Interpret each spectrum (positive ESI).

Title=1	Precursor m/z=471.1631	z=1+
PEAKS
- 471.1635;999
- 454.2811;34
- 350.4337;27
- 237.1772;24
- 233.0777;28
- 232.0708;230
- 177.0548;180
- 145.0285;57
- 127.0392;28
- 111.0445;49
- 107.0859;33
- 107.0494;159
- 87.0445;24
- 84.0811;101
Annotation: Small ions: 127.0392 C6H7O3+, 111.0445 C6H7O2+, 107.0859 C8H11+, 107.0494 C7H7O+, 87.0445 C4H7O2+, 84.0811 C5H10N+. Often a marker: 84.0811 (lysine or pipecolate immonium); isomers are possible. RT = 13.5 min

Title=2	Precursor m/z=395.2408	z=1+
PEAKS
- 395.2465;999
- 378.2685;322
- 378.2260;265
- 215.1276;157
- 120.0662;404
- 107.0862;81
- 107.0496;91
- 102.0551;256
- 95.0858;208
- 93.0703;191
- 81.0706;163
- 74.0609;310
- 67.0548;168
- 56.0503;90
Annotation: Small ions: 120.0662 C4H10NO3+, 107.0862 C8H11+, 107.0496 C7H7O+, 102.0551 C4H8NO2+, 95.0858 C7H11+, 93.0703 C7H9+, 81.0706 C6H9+, 67.0548 C5H7+. RT = 13.5 min

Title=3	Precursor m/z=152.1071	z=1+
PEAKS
- 152.1069;856 = C9H14NO+ precursor
- 135.0917;615
- 135.0806;368 = C9H11O+ loss of NH3
- 135.0552;599
- 134.0604;392
- 126.0552;429
- 125.0711;999
- 111.0810;533 = C7H11O+ loss of C2H3N
- 108.0449;860 = C6H6NO+ loss of C3H8
- 107.0861;714 = C8H11+ loss of CH3NO
- 96.0449;559 = C5H6NO+ loss of C4H8
- 93.0705;988 = C7H9+ loss of C2H5NO
- 79.0549;425 = C6H7+ loss of C3H7NO
- 58.0660;410 = C3H8N+ loss of C6H6O
Annotation: Ion formula probably C9H14NO+. Confidence 0.82. RT = 13.9 min

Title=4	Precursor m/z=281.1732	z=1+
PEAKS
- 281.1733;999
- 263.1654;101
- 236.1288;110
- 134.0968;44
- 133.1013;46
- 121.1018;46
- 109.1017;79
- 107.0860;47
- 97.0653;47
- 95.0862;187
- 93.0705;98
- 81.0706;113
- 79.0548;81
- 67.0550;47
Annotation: Small ions: 134.0968 C9H12N+, 133.1013 C10H13+, 109.1017 C8H13+, 107.0860 C8H11+, 97.0653 C6H9O+, 95.0862 C7H11+, 81.0706 C6H9+, 79.0548 C6H7+, 67.0550 C5H7+. Formula candidates: C10H26N4O3P+ (score 0.37, explains 94%). RT = 13.5 min

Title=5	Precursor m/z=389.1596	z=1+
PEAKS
- 389.1599;999 = C21H25O7+ precursor
- 371.1492;225
- 339.1231;119 = C20H19O5+ loss of CH6O2
- 209.0809;360 = C11H13O4+
- 189.0911;126 = C12H13O2+
- 182.0531;101
- 181.0498;979 = C9H9O4+
- 177.0549;313 = C10H9O3+
- 175.0756;129 = C11H11O2+
- 167.0705;249 = C9H11O3+
- 163.0754;113 = C10H11O2+
- 137.0600;275 = C8H9O2+
- 131.0495;170 = C9H7O+
- 55.0187;197 = C3H3O+
Annotation: Likely formula C21H24O7 ([M+H]+, ion C21H25O7+). Likely class: Furanoid lignans. Confidence 0.75. RT = 13.7 min.
Structure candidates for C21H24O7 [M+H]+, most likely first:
Medioresil, COc1cc(C2OCC3C(c4cc(OC)c(O)c(OC)c4)OCC23)ccc1O, p=12%
COc1cc(CC2COCC2C(=O)c2cc(OC)c(O)c(OC)c2)ccc1O (in silico), p=11%
other, p=77%

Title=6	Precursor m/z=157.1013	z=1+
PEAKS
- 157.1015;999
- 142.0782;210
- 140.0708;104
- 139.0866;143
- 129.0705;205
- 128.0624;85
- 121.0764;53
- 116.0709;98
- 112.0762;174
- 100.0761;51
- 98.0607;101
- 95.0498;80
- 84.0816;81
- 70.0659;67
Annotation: Neutral losses: C2H4 to 129.0705. Small ions: 129.0705 C10H9+. RT = 13.8 min

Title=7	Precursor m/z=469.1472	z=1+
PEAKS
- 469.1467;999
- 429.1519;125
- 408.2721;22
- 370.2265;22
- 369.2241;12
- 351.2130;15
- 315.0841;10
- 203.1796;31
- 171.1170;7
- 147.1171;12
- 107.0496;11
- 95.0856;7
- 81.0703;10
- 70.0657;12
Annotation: Small ions: 147.1171 C11H15+, 107.0496 C7H7O+, 95.0856 C7H11+, 81.0703 C6H9+, 70.0657 C4H8N+. RT = 13.6 min

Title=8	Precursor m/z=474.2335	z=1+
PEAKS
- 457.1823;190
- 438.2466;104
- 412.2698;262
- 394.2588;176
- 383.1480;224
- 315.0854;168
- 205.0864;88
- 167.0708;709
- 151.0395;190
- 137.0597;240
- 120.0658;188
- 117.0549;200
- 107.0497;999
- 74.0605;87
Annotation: Small ions: 120.0658 C4H10NO3+, 117.0549 C5H9O3+, 107.0497 C7H7O+, 74.0605 C3H8NO+. RT = 13.6 min

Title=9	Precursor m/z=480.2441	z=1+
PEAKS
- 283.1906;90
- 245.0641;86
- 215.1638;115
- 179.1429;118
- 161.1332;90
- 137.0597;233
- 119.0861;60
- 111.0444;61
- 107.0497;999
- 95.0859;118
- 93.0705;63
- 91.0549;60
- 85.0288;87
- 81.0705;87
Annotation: Small ions: 161.1332 C12H17+, 119.0861 C9H11+, 111.0444 C6H7O2+, 107.0497 C7H7O+, 95.0859 C7H11+, 93.0705 C7H9+, 91.0549 C7H7+, 85.0288 C4H5O2+, 81.0705 C6H9+. RT = 13.8 min

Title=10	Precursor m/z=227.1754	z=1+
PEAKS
- 227.1762;802 = C12H23N2O2+ precursor
- 181.1226;322 = C11H17O2+ loss of CH6N2
- 164.1154;247
- 163.1120;999 = C11H15O+ loss of CH8N2O
- 145.1014;387 = C11H13+ loss of CH10N2O2
- 135.1172;772 = C10H15+ loss of C2H8N2O2
- 121.1017;250 = C9H13+
- 107.0861;420 = C8H11+
- 100.1127;954 = C6H14N+
- 95.0861;727 = C7H11+
- 93.0704;503 = C7H9+
- 83.0862;245 = C6H11+
- 81.0706;324 = C6H9+
- 79.0549;369 = C6H7+
Annotation: Ion formula probably C12H23N2O2+. A better scan would help confirm this. Confidence 0.81. RT = 13.8 min

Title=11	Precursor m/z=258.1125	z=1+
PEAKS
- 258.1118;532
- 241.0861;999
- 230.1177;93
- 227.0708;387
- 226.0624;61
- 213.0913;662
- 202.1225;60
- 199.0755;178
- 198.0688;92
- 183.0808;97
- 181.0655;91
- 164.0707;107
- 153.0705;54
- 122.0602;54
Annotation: Neutral losses: NH3 to 241.0861, CH5N to 227.0708, CH3NO to 213.0913. Formula candidates: C15H16NO3+ (score 0.94, explains 60%). Assuming C15H16NO3+: fragment formulas: 241.0861 C15H13O3+, 230.1177 C14H16NO2+, 227.0708 C14H11O3+, 213.0913 C14H13O2+, 202.1225 C13H16NO+, 199.0755 C13H11O2+, 183.0808 C13H11O+, 181.0655 C13H9O+, 164.0707 C9H10NO2+, 153.0705 C12H9+, 122.0602 C7H8NO+. RT = 13.4 min

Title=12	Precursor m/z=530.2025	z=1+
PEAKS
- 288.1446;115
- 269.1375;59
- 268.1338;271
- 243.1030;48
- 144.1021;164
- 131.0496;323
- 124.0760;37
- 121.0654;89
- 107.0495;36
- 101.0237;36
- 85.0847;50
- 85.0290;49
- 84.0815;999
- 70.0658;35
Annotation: Formula candidates: C27H32NO10+ (score 0.88, explains 89%). Assuming C27H32NO10+: fragments: 288.1446 C13H22NO6+, 268.1338 C17H18NO2+, 243.1030 C15H15O3+, 144.1021 C7H14NO2+, 131.0496 C9H7O+, 121.0654 C8H9O+, 85.0290 C4H5O2+, 84.0815 C5H10N+. RT = 13.8 min

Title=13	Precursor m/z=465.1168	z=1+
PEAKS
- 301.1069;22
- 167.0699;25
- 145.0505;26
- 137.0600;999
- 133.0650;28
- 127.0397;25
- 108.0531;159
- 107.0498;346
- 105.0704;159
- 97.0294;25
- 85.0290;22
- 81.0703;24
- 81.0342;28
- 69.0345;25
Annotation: Small ions: 107.0498 C7H7O+, 105.0704 C8H9+. RT = 13.4 min

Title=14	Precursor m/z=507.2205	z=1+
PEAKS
- 507.2211;970 = C24H36NaO10+ precursor
- 329.2316;247
- 311.2223;970 = C18H31O4+
- 293.2115;999 = C18H29O3+
- 275.2010;814 = C18H27O2+
- 209.0811;263 = C11H13O4+
- 121.0651;177 = C8H9O+
- 109.1015;189 = C8H13+
- 107.0859;265 = C8H11+
- 105.0700;217 = C8H9+
- 95.0860;189 = C7H11+
- 93.0705;221 = C7H9+
- 81.0704;231 = C6H9+
- 67.0548;180 = C5H7+
Annotation: Ion formula probably C24H36NaO10+. This ion alone may not settle the call. Confidence 0.69. RT = 13.6 min

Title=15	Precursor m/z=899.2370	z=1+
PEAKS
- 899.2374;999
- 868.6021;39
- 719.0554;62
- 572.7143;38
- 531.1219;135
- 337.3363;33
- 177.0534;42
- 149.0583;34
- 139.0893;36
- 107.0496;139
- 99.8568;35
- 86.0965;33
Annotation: Small ions: 107.0496 C7H7O+, 86.0965 C5H12N+. Often a marker: 86.0965 (leucine or isoleucine immonium); isomers are possible. RT = 13.7 min

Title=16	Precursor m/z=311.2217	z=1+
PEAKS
- 311.2214;738 = C18H31O4+ precursor
- 293.2110;999
- 275.2009;768 = C18H27O2+ loss of 2 H2O
- 237.1485;371
- 125.0964;507 = C8H13O+
- 121.1017;380 = C9H13+
- 107.0861;359 = C8H11+
- 95.0862;550 = C7H11+
- 95.0497;406 = C6H7O+
- 93.0705;417 = C7H9+
- 81.0706;577 = C6H9+
- 79.0550;390 = C6H7+
- 73.0292;490 = C3H5O2+
- 67.0550;432 = C5H7+
Annotation: The ion is C18H31O4+. Confidence 1.00. RT = 13.6 min

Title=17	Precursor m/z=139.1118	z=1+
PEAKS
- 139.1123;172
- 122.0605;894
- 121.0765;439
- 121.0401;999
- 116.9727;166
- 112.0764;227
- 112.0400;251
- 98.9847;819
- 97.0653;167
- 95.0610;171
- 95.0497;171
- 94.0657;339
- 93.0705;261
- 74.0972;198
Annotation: Neutral losses: C3H6 to 97.0653, C2H6O to 93.0705. Small ions: 97.0653 C6H9O+, 95.0610 C5H7N2+, 95.0497 C6H7O+, 94.0657 C6H8N+, 93.0705 C7H9+. RT = 13.9 min

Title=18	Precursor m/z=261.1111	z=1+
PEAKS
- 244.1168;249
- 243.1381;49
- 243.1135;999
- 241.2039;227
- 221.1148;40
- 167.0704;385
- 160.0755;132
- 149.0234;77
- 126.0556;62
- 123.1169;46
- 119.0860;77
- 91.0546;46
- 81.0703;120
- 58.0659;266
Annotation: Small ions: 126.0556 C6H8NO2+, 119.0860 C9H11+, 81.0703 C6H9+. RT = 13.4 min

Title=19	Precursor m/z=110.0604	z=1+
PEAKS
- 110.0605;999 = C6H8NO+ precursor
- 93.0705;26
- 93.0452;14
- 91.0548;11
- 83.0609;20
- 83.0498;87 = C5H7O+ loss of HCN
- 82.0658;49 = C5H8N+ loss of CO
- 69.0342;18 = C4H5O+ loss of C2H3N
- 68.0503;33 = C4H6N+ loss of C2H2O
- 67.0550;22 = C5H7+ loss of HNCO
- 67.0424;12
- 65.0394;21 = C5H5+ loss of CH3NO
- 57.0343;13 = C3H5O+ loss of C3H3N
- 55.0551;44 = C4H7+ loss of C2HNO
Annotation: Likely formula C6H7NO ([M+H]+, ion C6H8NO+). Confidence 0.70. RT = 13.7 min

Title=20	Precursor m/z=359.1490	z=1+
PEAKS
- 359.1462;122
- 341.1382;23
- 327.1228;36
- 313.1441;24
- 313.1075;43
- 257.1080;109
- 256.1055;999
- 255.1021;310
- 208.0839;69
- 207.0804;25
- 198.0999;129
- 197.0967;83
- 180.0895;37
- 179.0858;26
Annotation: The ion is C20H23O6+. Some main peaks are unassigned, so the spectrum may be mixed. RT = 13.6 min

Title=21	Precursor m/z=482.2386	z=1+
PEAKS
- 263.1980;49
- 245.0637;335
- 243.0478;233
- 235.1697;999 = C15H23O2+
- 175.1482;103 = C13H19+
- 167.0702;145 = C9H11O3+
- 159.1169;154 = C12H15+
- 147.1168;143 = C11H15+
- 127.0390;116 = C6H7O3+
- 126.0917;66
- 85.0288;125 = C4H5O2+
- 84.0813;67
- 81.0706;56 = C6H9+
- 69.0341;56 = C4H5O+
Annotation: Ion formula probably C24H36NO9+. The call may need more than this one scan. Confidence 0.57. RT = 13.7 min

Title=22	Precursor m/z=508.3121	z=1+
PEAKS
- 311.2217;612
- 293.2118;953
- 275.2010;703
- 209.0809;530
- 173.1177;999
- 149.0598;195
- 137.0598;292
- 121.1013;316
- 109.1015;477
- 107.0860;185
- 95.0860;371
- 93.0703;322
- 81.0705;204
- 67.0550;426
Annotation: Small ions: 173.1177 C9H17O3+, 121.1013 C9H13+, 109.1015 C8H13+, 107.0860 C8H11+, 95.0860 C7H11+, 93.0703 C7H9+, 81.0705 C6H9+, 67.0550 C5H7+. RT = 13.6 min

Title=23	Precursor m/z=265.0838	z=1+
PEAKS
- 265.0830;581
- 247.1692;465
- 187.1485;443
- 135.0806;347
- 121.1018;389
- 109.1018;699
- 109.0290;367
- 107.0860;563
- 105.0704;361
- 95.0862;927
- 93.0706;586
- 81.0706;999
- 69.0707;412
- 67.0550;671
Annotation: Formula candidates: C10H18O6P+ (score 0.63, explains 69%). Top candidate: [M+H]+ of C10H17O6P. Assuming C10H18O6P+: fragment formulas: 135.0806 C9H11O+, 121.1018 C9H13+, 109.1018 C8H13+, 109.0290 C6H5O2+, 107.0860 C8H11+, 105.0704 C8H9+, 95.0862 C7H11+, 93.0706 C7H9+, 81.0706 C6H9+, 69.0707 C5H9+, 67.0550 C5H7+. RT = 13.8 min

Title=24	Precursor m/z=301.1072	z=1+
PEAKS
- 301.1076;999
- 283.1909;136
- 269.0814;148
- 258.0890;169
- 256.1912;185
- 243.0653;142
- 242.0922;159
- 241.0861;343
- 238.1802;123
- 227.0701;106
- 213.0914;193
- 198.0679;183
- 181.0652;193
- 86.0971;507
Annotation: Neutral losses: CH4O to 269.0814, C2H4O2 to 241.0861. Small ions: 86.0971 C5H12N+. Often a marker: 86.0971 (leucine or isoleucine immonium); isomers are possible. RT = 13.8 min

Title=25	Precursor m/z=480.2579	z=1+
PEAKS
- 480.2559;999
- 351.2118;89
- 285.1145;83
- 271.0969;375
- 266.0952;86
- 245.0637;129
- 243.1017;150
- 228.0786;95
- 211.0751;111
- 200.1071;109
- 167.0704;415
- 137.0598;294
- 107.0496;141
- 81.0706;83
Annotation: Small ions: 107.0496 C7H7O+, 81.0706 C6H9+. RT = 13.6 min

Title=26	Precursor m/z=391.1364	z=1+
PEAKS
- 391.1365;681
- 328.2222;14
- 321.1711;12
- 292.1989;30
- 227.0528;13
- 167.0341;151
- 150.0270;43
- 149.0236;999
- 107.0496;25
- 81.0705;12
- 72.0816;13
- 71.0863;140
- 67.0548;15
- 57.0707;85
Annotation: Small ions: 149.0236 C8H5O3+, 71.0863 C5H11+. Often a marker: 149.0236 (phthalate); isomers are possible. Formula candidates: C18H24NaO8+ (score 0.44, explains 69%); C13H28O11P+ (score 0.37, explains 66%). RT = 13.5 min

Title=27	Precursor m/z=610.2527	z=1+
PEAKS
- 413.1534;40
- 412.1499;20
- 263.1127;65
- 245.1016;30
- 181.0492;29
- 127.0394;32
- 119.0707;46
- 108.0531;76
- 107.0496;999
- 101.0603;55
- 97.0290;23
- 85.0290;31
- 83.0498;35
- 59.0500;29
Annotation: Small ions: 107.0496 C7H7O+, 101.0603 C5H9O2+. Formula candidates: C33H37N3NaO7+ (score 0.24, explains 96%). RT = 13.6 min

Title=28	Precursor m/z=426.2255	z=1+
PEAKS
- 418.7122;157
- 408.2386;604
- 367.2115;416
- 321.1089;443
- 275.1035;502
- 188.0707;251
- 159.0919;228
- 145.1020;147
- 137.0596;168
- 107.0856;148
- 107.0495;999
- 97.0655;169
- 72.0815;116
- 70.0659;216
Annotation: Ion formula probably C20H37KNO6+. This ion alone may not settle the call. RT = 13.4 min

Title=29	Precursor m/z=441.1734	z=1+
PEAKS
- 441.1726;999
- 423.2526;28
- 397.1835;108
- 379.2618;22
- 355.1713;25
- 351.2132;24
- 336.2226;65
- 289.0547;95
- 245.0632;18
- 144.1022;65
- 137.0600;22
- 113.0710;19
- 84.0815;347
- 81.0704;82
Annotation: Small ions: 144.1022 C7H14NO2+, 113.0710 C5H9N2O+, 84.0815 C5H10N+, 81.0704 C6H9+. Often a marker: 84.0815 (lysine or pipecolate immonium); isomers are possible. RT = 13.9 min

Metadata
Organism or sample type: Cyrtopodium glutiniferum
Instrument: Q Exactive Plus
Preparation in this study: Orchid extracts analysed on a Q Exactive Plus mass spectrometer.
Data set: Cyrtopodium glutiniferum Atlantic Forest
